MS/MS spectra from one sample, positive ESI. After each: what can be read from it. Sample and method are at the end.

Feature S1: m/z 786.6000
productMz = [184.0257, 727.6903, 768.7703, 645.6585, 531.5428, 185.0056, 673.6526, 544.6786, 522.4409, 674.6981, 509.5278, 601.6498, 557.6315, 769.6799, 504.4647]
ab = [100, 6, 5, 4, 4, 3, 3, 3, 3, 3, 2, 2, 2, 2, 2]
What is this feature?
Ion formula probably C44H85NO8P+. Retention time: 5344 s.

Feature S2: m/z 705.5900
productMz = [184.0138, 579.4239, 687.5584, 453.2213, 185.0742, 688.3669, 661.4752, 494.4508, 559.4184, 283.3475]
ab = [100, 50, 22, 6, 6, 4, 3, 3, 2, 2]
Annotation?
Ion formula probably C39H82N2O6P+. Confidence 0.61. Retention time: 5388 s.

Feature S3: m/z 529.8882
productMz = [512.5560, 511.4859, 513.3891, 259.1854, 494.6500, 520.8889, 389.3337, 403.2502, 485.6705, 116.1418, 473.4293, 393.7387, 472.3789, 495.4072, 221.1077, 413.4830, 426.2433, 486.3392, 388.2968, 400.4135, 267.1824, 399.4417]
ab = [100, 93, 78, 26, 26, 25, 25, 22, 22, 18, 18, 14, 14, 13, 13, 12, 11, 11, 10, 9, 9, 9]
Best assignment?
Reads as inorganic or metal-containing ion. A better scan would help confirm this. Confidence 0.78. Retention time: 5335 s.

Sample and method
Organism: Homo sapiens
Instrument: LTQ Orbitrap Velos
Preparation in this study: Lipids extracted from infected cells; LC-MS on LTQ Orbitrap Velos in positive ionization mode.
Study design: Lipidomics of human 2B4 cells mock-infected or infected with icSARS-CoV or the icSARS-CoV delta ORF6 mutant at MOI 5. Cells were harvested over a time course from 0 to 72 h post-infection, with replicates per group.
Strain: 2B4
Method: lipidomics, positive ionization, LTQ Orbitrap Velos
Material: cells
Treatment: icSARS-CoV delta ORF6 mutant infection
Dose: MOI 5
Time: 48 h post-infection
Data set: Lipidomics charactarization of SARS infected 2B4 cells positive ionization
Tags: proteomics
Repository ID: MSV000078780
